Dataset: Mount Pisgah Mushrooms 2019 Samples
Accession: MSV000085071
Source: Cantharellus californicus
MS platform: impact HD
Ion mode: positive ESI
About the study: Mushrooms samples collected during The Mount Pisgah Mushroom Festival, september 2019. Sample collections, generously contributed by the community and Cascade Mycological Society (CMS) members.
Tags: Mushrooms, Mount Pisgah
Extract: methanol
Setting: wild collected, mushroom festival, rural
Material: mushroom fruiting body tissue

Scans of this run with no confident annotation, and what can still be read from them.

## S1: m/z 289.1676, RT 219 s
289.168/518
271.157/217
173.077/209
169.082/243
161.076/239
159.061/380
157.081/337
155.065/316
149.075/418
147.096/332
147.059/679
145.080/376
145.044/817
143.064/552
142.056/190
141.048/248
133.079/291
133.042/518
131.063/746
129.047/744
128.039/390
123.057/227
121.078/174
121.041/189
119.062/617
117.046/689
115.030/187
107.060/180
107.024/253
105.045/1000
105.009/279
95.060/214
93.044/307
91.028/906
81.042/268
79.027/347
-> Neutral losses: H2O to 271.157. Fragments with one fitting formula: 107.060 C6H7N2+, 105.045 C6H5N2+, 95.060 C5H7N2+. No formula scored well. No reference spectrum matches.

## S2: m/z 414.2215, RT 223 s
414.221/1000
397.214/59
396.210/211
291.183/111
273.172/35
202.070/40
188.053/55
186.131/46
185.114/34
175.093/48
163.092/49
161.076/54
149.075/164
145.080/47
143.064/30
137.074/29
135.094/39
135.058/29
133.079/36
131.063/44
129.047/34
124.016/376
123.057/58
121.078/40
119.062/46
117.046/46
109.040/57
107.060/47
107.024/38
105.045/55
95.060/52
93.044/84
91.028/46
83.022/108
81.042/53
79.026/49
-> Neutral losses: H2O to 396.210. Fragments with one fitting formula: 107.060 C6H7N2+, 105.045 C6H5N2+, 95.060 C5H7N2+. No formula scored well. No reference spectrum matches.

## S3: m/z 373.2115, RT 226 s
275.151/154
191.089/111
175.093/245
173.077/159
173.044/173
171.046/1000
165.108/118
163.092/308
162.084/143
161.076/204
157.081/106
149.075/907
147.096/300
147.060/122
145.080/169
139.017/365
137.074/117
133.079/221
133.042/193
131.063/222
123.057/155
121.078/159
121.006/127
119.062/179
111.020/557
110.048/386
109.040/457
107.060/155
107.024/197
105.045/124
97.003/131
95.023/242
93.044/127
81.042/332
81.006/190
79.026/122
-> Fragments with one fitting formula: 107.060 C6H7N2+, 105.045 C6H5N2+. No formula scored well. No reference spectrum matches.

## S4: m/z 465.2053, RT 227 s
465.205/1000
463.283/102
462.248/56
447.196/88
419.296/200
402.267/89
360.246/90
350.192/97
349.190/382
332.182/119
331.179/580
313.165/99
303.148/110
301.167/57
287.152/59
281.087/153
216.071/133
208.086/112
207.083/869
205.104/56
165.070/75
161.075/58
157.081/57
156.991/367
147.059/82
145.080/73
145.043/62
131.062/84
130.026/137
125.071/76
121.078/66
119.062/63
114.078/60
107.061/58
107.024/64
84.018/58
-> Fragments with one fitting formula: 125.071 C6H9N2O+. No formula scored well. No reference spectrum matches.

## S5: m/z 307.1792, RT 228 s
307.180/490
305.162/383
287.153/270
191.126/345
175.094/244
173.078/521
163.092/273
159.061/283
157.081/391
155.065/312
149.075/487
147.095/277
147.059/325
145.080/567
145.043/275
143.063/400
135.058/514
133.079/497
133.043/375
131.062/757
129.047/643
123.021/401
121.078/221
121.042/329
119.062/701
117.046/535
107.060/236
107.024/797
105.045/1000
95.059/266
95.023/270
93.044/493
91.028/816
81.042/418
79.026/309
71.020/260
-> Fragments with one fitting formula: 107.060 C6H7N2+, 105.045 C6H5N2+, 95.023 C4H3N2O+. No formula scored well. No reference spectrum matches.

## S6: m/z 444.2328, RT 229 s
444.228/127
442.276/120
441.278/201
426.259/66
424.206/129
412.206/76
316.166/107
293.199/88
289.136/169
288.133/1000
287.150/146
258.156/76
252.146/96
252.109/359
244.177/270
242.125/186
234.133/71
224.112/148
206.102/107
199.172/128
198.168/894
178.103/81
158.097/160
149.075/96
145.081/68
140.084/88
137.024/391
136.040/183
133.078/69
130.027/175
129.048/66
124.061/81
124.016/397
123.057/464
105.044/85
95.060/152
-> Fragments with one fitting formula: 105.044 C6H5N2+, 95.060 C5H7N2+. No formula scored well. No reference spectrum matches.

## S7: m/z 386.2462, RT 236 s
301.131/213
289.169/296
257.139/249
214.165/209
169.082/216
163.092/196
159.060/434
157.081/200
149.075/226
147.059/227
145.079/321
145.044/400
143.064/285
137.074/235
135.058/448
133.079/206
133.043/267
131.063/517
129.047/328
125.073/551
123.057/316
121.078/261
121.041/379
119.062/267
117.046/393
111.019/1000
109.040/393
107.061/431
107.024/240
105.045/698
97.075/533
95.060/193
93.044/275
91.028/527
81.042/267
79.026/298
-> Fragments with one fitting formula: 105.045 C6H5N2+, 97.075 C5H9N2+, 95.060 C5H7N2+. No formula scored well. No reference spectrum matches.

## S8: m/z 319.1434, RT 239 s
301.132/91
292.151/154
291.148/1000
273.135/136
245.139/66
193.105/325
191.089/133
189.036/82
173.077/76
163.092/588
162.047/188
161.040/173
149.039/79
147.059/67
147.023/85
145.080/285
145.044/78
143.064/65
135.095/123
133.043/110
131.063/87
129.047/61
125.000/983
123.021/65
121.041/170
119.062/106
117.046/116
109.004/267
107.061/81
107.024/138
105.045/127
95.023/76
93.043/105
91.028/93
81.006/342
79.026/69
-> Neutral losses: CO to 291.148. Fragments with one fitting formula: 107.061 C6H7N2+, 105.045 C6H5N2+, 95.023 C4H3N2O+. No formula scored well. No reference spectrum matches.

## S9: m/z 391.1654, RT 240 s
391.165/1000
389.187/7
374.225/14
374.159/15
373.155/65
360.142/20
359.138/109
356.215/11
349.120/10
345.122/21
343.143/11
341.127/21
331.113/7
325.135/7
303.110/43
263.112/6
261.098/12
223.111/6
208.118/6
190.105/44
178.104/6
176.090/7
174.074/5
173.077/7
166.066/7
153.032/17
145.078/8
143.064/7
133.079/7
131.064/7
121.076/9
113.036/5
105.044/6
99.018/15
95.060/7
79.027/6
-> Neutral losses: H2O to 373.155, CH4O to 359.138, C2H6O to 345.122. Tentative composition C23H23N2O4+.
Ranked candidates for C23H22N2O4 [M+H]+: CCOC(=O)c1ncc2[nH]c3ccc(OCc4ccccc4)cc3c2c1COC: 0.11; other: 0.89

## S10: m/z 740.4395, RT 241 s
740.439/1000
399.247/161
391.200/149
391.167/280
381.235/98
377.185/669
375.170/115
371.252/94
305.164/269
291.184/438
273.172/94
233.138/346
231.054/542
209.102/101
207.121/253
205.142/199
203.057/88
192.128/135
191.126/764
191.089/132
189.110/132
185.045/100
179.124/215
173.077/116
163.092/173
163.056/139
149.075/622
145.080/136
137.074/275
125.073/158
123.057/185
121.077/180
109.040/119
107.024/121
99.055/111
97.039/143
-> Fragments with one fitting formula: 99.055 C4H7N2O+, 97.039 C4H5N2O+. No formula scored well. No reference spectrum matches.

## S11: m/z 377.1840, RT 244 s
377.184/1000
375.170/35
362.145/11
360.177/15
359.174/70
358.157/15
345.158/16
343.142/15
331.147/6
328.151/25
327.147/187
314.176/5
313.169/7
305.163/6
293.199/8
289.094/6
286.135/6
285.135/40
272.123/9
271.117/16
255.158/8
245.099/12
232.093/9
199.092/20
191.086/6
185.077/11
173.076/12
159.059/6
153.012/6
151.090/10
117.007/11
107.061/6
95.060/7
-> Neutral losses: H2O to 359.174. Likely formula C21H26N2O3 ([M+Na]+, ion C21H26N2NaO3+). This ion alone may not settle the call.

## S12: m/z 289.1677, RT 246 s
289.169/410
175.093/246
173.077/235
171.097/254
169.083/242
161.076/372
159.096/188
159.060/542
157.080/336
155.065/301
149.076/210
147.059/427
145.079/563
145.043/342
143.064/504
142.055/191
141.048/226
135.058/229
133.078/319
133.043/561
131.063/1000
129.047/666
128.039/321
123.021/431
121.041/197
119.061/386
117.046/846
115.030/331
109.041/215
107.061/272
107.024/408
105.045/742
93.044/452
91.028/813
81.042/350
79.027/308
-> Fragments with one fitting formula: 105.045 C6H5N2+. No formula scored well. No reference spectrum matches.

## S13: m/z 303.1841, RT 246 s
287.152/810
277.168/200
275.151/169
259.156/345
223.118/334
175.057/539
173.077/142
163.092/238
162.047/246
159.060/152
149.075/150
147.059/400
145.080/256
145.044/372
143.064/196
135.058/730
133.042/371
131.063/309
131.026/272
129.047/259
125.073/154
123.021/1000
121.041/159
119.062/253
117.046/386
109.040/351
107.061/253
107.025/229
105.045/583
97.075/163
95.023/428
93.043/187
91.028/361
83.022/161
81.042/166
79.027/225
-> Neutral losses: C2H4 to 275.151. Fragments with one fitting formula: 107.061 C6H7N2+, 105.045 C6H5N2+, 97.075 C5H9N2+. No formula scored well. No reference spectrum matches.

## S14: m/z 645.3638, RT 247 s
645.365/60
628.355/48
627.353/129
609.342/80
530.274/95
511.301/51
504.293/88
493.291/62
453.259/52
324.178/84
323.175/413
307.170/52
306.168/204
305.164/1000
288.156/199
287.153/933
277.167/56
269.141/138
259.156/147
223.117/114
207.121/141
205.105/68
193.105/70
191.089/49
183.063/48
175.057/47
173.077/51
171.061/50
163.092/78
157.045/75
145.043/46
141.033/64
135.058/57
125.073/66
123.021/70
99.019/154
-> Neutral losses: H2O to 627.353. Fragments with one fitting formula: 99.019 C3H3N2O2+. No formula scored well. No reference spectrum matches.

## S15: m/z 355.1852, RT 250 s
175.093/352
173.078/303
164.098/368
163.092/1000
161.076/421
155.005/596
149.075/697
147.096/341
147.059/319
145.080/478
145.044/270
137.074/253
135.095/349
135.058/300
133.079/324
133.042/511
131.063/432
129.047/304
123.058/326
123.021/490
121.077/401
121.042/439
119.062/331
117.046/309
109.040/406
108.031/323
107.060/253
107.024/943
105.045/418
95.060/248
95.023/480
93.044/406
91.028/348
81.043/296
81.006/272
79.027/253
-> Fragments with one fitting formula: 107.060 C6H7N2+, 105.045 C6H5N2+, 95.060 C5H7N2+, 95.023 C4H3N2O+, 93.044 C5H5N2+. No formula scored well. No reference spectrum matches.

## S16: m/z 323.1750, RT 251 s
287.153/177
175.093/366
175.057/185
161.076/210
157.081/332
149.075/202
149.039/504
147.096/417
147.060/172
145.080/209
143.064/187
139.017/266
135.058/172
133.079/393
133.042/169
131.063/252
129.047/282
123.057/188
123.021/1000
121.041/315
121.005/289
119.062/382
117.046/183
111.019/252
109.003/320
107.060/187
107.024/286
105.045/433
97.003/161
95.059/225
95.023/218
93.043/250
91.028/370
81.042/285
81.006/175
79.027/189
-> Neutral losses: 2 H2O to 287.153. Fragments with one fitting formula: 107.060 C6H7N2+, 105.045 C6H5N2+, 95.023 C4H3N2O+. No formula scored well. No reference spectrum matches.
